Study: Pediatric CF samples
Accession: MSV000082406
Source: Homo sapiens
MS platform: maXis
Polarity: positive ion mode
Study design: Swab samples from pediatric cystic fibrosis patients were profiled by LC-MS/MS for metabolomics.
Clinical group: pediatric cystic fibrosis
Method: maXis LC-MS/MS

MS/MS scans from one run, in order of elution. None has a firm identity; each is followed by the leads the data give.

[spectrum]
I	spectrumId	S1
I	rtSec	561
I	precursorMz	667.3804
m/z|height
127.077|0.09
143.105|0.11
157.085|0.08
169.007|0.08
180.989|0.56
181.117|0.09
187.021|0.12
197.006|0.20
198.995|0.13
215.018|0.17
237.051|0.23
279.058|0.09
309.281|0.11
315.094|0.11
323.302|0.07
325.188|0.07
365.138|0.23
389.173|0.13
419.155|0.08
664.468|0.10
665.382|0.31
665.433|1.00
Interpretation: Best ion formula, uncertain: C37H56NaO9+. This scan alone may not settle the call.

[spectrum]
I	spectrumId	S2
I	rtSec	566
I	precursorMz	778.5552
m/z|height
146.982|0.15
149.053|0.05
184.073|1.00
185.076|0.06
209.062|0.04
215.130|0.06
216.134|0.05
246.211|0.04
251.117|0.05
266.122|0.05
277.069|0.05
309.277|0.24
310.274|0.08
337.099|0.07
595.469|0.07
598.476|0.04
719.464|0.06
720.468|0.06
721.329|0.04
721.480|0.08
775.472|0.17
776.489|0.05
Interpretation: Probably PC 33:1;O2, C41H80NO10P, as [M+H]+. Confidence 0.74.
Peaks: 184.073 C5H15NO4P+ | 266.122 C10H20NO7+ | 277.069 C14H13O6+ | 309.277 C20H37O2+ | 310.274 C19H36NO2+

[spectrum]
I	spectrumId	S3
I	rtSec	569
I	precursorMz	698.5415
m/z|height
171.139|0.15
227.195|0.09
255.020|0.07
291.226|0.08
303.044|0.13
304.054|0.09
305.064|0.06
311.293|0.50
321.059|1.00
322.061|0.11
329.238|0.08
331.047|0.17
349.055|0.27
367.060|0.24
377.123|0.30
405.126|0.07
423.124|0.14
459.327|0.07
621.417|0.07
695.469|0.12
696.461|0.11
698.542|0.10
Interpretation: Best ion formula, uncertain: C36H76NO11+. This scan alone may not settle the call.

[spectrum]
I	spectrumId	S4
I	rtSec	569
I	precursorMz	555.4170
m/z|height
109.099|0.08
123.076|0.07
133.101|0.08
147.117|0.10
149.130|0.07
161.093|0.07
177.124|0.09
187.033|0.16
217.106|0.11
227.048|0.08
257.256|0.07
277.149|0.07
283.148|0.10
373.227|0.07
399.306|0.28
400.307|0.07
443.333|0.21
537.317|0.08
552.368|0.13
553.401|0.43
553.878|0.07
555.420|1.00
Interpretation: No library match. No formula scored well. Fragments with one fitting formula: 147.117 C11H15+, 133.101 C10H13+.

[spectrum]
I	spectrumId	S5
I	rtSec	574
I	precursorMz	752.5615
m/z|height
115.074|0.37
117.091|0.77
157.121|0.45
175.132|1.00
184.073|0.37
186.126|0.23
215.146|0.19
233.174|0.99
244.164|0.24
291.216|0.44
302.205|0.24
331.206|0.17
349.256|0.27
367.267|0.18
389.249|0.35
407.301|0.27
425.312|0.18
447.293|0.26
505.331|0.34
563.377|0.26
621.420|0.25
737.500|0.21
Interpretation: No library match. No formula scored well. Fragments with one fitting formula: 117.091 C6H13O2+.

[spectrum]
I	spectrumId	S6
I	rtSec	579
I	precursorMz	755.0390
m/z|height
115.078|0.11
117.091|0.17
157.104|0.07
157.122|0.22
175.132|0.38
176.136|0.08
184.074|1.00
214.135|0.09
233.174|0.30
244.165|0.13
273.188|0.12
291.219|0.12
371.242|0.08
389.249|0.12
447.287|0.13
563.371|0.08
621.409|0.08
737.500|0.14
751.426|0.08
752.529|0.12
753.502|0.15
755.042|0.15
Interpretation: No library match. No formula scored well. Fragments with one fitting formula: 157.122 C9H17O2+, 117.091 C6H13O2+.

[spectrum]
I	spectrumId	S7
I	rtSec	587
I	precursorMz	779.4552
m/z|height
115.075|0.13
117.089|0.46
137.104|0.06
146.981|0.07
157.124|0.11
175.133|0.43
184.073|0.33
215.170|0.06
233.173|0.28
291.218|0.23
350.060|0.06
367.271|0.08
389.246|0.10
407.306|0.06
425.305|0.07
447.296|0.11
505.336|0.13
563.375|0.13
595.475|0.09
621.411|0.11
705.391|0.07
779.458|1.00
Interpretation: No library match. No formula scored well.

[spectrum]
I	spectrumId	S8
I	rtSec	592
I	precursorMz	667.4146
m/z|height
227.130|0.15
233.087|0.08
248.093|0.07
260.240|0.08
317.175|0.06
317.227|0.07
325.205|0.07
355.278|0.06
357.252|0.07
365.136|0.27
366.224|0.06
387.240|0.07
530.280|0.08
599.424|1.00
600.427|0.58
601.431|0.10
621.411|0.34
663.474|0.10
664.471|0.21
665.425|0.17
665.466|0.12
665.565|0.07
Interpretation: Best ion formula, uncertain: C38H60NaO8+. This scan alone may not settle the call. Confidence 0.74.
Peaks: 317.175 C19H25O4+ | 621.411 C37H58NaO6+ loss of CH2O2

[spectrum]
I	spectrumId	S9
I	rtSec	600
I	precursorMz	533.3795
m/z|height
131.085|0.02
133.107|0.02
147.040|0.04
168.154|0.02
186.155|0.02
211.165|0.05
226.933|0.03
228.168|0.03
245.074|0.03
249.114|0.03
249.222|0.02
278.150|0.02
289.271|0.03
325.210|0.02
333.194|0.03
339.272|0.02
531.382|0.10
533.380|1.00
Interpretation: Best ion formula, uncertain: C30H54NaO6+. Another ion of the same compound would help confirm this.

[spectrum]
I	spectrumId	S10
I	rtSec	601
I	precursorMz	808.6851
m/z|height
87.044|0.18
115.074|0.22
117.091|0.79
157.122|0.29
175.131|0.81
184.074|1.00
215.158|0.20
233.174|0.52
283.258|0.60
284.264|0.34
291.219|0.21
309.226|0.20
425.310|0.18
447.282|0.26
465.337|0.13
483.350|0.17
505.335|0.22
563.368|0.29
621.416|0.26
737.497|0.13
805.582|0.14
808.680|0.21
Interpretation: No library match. No formula scored well. Fragments with one fitting formula: 157.122 C9H17O2+, 87.044 C4H7O2+.

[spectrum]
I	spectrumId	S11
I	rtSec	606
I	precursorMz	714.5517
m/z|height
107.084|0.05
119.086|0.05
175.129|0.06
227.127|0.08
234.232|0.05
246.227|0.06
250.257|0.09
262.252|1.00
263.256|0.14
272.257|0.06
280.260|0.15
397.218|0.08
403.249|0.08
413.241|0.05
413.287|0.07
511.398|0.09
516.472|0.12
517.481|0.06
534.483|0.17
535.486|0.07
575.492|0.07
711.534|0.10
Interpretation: Tentatively the lipid HexCer 34:2;O3 (C40H75NO9, [M+H]+). Confidence 0.57.
Peaks: 119.086 C9H11+ | 227.127 C12H19O4+ | 262.252 C18H32N+ | 272.257 C16H34NO2+ | 413.287 C23H41O6+ | 511.398 C30H55O6+ | 517.481 C31H65O5+ loss of C9H11NO4

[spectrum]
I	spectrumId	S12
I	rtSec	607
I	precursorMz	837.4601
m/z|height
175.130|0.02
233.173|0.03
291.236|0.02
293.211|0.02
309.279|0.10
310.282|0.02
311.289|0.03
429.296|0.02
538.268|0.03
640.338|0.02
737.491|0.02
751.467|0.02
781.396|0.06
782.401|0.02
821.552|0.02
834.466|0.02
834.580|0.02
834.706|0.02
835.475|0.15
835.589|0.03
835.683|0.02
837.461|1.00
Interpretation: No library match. No formula scored well. Losses from the precursor: C4H8 to 781.396.

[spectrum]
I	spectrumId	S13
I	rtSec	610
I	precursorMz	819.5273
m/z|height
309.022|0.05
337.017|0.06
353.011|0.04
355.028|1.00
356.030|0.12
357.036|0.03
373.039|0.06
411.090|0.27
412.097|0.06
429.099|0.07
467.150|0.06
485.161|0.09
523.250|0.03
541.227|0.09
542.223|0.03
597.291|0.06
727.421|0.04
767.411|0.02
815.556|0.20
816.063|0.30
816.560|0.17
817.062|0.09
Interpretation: Best ion formula, uncertain: C42H76NO14+. The selected precursor is its M+1 isotope peak. Confidence 0.56.

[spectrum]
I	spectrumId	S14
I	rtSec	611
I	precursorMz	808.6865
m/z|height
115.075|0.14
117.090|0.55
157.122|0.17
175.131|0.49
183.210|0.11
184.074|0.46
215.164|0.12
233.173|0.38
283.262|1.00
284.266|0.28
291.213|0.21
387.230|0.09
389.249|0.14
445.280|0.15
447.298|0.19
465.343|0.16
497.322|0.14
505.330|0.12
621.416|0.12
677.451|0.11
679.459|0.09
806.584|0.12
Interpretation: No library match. No formula scored well. Fragments with one fitting formula: 157.122 C9H17O2+.

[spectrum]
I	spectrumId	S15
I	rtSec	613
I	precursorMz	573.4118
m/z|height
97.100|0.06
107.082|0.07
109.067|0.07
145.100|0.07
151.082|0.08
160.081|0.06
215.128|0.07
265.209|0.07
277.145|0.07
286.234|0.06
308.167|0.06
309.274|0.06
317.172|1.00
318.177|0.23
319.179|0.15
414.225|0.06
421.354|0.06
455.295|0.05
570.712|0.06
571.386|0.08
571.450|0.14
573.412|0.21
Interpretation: Best ion formula, uncertain: C33H58NaO6+. This scan alone may not settle the call. Confidence 0.79.
Peaks: 145.100 C11H13+ | 309.274 C18H38NaO2+ | 317.172 C17H26NaO4+ | 573.412 precursor

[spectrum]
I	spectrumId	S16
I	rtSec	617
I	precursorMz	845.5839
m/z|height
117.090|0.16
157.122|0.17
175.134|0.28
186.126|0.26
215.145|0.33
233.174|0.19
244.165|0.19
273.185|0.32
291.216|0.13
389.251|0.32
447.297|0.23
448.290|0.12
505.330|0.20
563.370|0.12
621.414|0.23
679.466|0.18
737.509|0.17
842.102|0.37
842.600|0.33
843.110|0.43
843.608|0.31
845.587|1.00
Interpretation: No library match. No formula scored well. Fragments with one fitting formula: 157.122 C9H17O2+.

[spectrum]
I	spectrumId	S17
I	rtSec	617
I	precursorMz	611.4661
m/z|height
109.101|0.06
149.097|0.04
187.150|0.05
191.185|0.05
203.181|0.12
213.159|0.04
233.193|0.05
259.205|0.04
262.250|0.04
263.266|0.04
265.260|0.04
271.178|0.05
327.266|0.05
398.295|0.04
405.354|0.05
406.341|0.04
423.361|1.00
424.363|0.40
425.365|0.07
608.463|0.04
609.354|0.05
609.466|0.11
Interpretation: Best ion formula, uncertain: C39H63O5+. This scan alone may not settle the call. Confidence 0.82.
Peaks: 109.101 C8H13+ | 327.266 C23H35O+ | 405.354 C23H49O5+ | 423.361 C30H47O+ loss of C9H16O4

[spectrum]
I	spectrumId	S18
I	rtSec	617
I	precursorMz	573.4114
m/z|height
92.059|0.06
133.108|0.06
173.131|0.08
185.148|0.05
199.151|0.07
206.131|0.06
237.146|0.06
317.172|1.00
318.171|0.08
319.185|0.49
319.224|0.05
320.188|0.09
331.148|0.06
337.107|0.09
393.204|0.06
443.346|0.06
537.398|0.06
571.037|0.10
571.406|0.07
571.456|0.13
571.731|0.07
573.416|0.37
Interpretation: Best ion formula, uncertain: C33H58NaO6+. Confidence 0.58.
Peaks: 173.131 C13H17+ | 237.146 C12H22NaO3+ | 317.172 C17H26NaO4+ | 319.185 C17H28NaO4+ | 319.224 C18H32NaO3+ | 573.416 precursor

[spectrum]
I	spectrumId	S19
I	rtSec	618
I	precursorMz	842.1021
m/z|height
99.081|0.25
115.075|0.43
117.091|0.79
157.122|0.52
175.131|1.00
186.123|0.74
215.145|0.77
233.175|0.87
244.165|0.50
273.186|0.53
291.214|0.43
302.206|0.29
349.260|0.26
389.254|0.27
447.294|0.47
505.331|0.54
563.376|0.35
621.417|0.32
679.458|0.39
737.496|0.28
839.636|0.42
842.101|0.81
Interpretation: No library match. No formula scored well. Fragments with one fitting formula: 157.122 C9H17O2+, 117.091 C6H13O2+, 115.075 C6H11O2+.

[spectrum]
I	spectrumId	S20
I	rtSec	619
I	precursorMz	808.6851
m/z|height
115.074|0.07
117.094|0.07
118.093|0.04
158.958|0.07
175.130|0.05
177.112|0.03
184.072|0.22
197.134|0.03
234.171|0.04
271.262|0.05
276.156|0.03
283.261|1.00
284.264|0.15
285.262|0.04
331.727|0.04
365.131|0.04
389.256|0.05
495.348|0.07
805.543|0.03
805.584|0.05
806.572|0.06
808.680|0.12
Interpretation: Tentatively CCCCCCCCCCCCCCCC(=O)OCCOCCOCCOCCOCCOCCOCCOCCOCCCCCCCCCCCCC or a related isomer (C45H90O10, [M+NH4]+). This scan alone may not settle the call. Confidence 0.70.
Peaks: 115.074 C6H11O2+ | 184.072 C9H12O4+• | 271.262 C17H35O2+ | 283.261 C18H35O2+ | 808.680 precursor
Possible structures for C45H90O10 [M+NH4]+ (probability): CCCCCCCCCCCCCCCC(=O)OCCOCCOCCOCCOCCOCCOCCOCCOCCCCCCCCCCCCC: 0.70 | other: 0.30

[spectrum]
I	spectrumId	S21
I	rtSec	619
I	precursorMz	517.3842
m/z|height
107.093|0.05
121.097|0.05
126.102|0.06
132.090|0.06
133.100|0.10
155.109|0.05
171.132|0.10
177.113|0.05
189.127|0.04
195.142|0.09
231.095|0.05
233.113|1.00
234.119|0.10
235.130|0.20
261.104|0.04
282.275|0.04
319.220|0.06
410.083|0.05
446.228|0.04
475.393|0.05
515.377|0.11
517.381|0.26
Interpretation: Best ion formula, uncertain: C30H54NaO5+. Another ion of the same compound would help confirm this. Confidence 0.71.
Peaks: 133.100 C10H13+ | 189.127 C13H17O+ | 233.113 C12H18NaO3+ | 235.130 C12H20NaO3+ | 517.381 precursor

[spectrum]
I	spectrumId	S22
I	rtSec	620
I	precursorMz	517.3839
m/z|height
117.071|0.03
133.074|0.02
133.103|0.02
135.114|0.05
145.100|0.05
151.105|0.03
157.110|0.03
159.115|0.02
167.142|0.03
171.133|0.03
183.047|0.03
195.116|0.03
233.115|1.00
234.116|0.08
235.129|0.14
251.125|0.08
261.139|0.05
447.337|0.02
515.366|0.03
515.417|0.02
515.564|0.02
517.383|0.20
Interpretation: Best ion formula, uncertain: C30H54NaO5+. Another ion of the same compound would help confirm this. Confidence 0.71.
Peaks: 145.100 C11H13+ | 233.115 C12H18NaO3+ | 235.129 C12H20NaO3+ | 251.125 C12H20NaO4+ | 517.383 precursor
